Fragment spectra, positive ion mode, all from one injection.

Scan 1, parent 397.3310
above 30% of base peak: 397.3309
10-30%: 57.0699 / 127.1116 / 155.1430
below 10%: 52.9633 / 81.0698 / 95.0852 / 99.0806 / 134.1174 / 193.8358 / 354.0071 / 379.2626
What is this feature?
Ion formula probably C24H45O4+. Retention time: 309 s. CE 23.
Peak formulas, by exact mass: 397.3309: precursor; 155.1430: C10H19O+; 127.1116: C8H15O+; 99.0806: C6H11O+; 95.0852: C7H11+; 81.0698: C6H9+; 57.0699: C4H9+

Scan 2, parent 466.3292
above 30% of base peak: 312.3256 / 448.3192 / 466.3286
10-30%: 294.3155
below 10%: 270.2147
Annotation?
Likely formula C23H48NO6P ([M+H]+, ion C23H49NO6P+). Class: Glycerophospholipids. Retention time: 323 s. CE 23.
Peak formulas, by exact mass: 466.3286: precursor; 448.3192: C23H47NO5P+ loss of H2O; 312.3256: C20H42NO+ loss of C3H7O5P; 294.3155: C20H40N+ loss of C3H9O6P

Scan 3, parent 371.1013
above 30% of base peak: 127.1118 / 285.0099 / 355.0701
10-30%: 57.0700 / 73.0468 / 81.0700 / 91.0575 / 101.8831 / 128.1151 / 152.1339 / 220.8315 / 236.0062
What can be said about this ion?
Reads as siloxane background ion. A better scan would help confirm this. Retention time: 314 s. CE 23.

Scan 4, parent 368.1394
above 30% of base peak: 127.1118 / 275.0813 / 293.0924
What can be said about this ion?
[M+H]+ of C23H17N3O2, probably O=C(Nc1ccccc1)c1cc2ccccc2c(N=Nc2ccccc2)c1O. Retention time: 309 s. CE 23.
Peak formulas, by exact mass: 275.0813: C17H11N2O2+ (piece *C(=O)c1cc2ccccc2c(N=Nc2ccccc2)c1O)
Possible structures for C23H17N3O2 [M+H]+ (probability): O=C(Nc1ccccc1)c1cc2ccccc2c(N=Nc2ccccc2)c1O 0.70; other 0.30

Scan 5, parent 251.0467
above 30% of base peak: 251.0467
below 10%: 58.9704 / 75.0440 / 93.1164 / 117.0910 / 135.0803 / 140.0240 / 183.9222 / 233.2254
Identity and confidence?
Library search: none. Candidate ion formulas, none certain: C12H12O4P+ (score 0.53, explains 38%). If right, neutral C12H11O4P, [M+H]+. Retention time: 309 s. CE 23.

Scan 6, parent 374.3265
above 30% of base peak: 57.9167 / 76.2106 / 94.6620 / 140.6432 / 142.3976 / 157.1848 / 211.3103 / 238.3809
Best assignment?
Ion formula probably C21H44NO4+. This ion alone may not settle the call. The spectrum may be mixed. Retention time: 320 s. CE 23.

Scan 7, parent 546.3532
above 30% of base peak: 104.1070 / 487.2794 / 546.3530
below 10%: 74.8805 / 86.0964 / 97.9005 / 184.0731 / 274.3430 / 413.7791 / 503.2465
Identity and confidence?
A weak lead: LPC 18:0, C26H54NO7P, [M+Na]+. Retention time: 310 s. CE 23.
Peak formulas, by exact mass: 546.3530: precursor; 487.2794: C23H45NaO7P+ loss of C3H9N; 104.1070: C5H14NO+; 86.0964: C5H12N+

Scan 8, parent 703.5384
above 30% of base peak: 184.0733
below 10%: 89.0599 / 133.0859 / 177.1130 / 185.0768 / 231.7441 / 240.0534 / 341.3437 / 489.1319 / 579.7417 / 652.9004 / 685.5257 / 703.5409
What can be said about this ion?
A weak lead: SM 33:2;O3, C38H75N2O7P, [M+H]+. Retention time: 319 s. CE 23.
Peak formulas, by exact mass: 703.5409: precursor; 184.0733: C5H15NO4P+

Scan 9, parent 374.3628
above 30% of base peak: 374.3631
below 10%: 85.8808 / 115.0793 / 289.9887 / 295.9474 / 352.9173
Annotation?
Ion formula probably C22H48NO3+. A better scan would help confirm this. Retention time: 305 s. CE 23.

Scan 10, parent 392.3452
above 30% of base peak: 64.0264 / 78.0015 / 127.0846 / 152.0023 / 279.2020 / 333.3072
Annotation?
Ion formula probably C22H47O5+. The selected precursor is its M+1 isotope peak. The spectrum may be mixed. Retention time: 323 s. CE 23.

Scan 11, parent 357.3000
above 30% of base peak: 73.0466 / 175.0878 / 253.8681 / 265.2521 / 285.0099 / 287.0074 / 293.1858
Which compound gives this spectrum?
Composition C21H41O4+; not identified further. A better scan would help confirm this. Retention time: 318 s. CE 23.

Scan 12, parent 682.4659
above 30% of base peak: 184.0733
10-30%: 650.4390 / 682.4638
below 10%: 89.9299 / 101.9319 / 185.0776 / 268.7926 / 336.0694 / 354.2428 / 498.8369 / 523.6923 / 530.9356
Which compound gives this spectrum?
Ion formula probably C34H69NO10P+. A better scan would help confirm this. Retention time: 315 s. CE 23.
Peak formulas, by exact mass: 682.4638: precursor; 650.4390: C33H65NO9P+ loss of CH4O; 354.2428: C23H32NO2+; 184.0733: C5H15NO4P+
Possible structures for C34H68NO10P [M+H]+ (probability): COCCCCCCCCCCCC(=O)OCC(COP(=O)([O-])OCC[N+](C)(C)C)OC(=O)CCCCCCCCCCCOC 0.30; other 0.70

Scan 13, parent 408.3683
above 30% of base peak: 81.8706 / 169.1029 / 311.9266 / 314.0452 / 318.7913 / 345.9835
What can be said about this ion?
Ion formula probably C22H50NO5+. This ion alone may not settle the call. Some main peaks are unassigned, so the spectrum may be mixed. Retention time: 322 s. CE 23.

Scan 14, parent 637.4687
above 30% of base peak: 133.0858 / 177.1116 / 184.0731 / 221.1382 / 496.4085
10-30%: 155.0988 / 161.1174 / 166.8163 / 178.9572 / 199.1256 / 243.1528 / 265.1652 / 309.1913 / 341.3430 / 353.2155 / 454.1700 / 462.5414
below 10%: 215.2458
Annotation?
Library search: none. No confident formula. Retention time: 324 s. CE 23.

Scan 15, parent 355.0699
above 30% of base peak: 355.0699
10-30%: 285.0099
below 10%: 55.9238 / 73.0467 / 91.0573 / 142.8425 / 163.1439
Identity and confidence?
Reads as siloxane background ion. Retention time: 320 s. CE 23.

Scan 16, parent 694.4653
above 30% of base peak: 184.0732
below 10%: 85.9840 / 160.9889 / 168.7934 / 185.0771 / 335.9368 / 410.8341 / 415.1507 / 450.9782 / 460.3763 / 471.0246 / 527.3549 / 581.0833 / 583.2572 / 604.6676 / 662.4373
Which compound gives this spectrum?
Ion formula probably C35H69NO10P+. This ion alone may not settle the call. Retention time: 318 s. CE 23.
Peak formulas, by exact mass: 184.0732: C5H15NO4P+

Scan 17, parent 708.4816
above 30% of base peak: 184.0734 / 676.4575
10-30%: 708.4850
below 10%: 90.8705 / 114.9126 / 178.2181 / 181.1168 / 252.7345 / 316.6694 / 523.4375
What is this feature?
Ion formula probably C36H71NO10P+. Class: Glycerophospholipids. Retention time: 314 s. CE 23.
Peak formulas, by exact mass: 708.4850: precursor; 184.0734: C5H15NO4P+

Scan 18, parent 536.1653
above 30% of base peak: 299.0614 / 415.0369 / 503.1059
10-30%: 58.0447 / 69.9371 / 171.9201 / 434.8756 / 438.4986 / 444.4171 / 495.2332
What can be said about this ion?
Reads as siloxane background ion. A better scan would help confirm this. Retention time: 322 s. CE 23.

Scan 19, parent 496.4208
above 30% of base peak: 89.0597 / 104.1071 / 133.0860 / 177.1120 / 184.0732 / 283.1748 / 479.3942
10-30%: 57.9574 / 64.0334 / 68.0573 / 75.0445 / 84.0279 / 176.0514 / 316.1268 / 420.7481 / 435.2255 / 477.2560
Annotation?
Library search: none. No confident formula. Precursor loses NH3 to 479.3942. Retention time: 308 s. CE 23.

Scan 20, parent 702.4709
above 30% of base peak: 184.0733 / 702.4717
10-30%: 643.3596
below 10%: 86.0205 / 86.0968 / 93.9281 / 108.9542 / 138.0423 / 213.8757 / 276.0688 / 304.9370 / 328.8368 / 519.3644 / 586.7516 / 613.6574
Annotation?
A weak lead: PS 31:1, C37H70NO10P, [M+H-H2O]+. A better scan would help confirm this. Retention time: 316 s. CE 23.
Peak formulas, by exact mass: 702.4717: precursor; 184.0733: C5H15NO4P+

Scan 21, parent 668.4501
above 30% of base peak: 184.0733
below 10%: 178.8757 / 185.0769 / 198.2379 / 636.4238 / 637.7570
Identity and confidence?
Likely formula C33H66NO10P ([M+H]+, ion C33H67NO10P+). Class: Glycerophospholipids. Retention time: 306 s. CE 23.
Peak formulas, by exact mass: 636.4238: C32H63NO9P+ loss of CH4O; 184.0733: C5H15NO4P+
Possible structures for C33H66NO10P [M+H]+ (probability): CCCCCCCCCCCCCCCCCC(=O)OCC(COP(=O)([O-])OCC[N+](C)(C)C)OC(=O)CCCC(OC)OC (in silico) 0.07; other 0.93

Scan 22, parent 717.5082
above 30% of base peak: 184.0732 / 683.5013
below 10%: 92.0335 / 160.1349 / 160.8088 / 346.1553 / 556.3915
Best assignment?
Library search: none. Candidate ion formulas, none certain: C46H69O6+ (score 0.54, explains 76%). If right, neutral C46H68O6, [M+H]+. Retention time: 308 s. CE 23.

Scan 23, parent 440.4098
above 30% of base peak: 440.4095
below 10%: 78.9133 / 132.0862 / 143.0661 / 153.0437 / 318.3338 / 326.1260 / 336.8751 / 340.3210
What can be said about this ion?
Ion formula probably C27H54NO3+. Retention time: 320 s. CE 23.

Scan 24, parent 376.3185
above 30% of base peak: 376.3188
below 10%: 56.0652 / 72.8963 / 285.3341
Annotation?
Composition C22H43NNaO2+; not identified further. This ion alone may not settle the call. The spectrum may be mixed. Retention time: 309 s. CE 23.

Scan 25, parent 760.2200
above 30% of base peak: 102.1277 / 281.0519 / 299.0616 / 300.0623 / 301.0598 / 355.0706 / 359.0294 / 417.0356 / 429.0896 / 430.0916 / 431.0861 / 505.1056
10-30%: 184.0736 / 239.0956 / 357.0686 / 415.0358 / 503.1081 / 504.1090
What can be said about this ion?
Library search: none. No confident formula. Retention time: 304 s. CE 23.

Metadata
Organism or sample type: Homo sapiens
MS platform: Thermo Orbitrap Exploris 240
Study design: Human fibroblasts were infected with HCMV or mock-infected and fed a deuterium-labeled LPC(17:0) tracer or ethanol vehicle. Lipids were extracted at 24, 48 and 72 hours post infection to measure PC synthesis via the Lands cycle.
Material: cultured fibroblast cells
Strain: HFF-hTERT fibroblasts
Treatment: mock infection
Time: 24 hours post infection
Sample: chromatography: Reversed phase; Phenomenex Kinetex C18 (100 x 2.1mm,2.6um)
Data set: Measuring PC synthesis via Land Cycle in HCMV infected fibroblasts using labeled LPC(17:0).
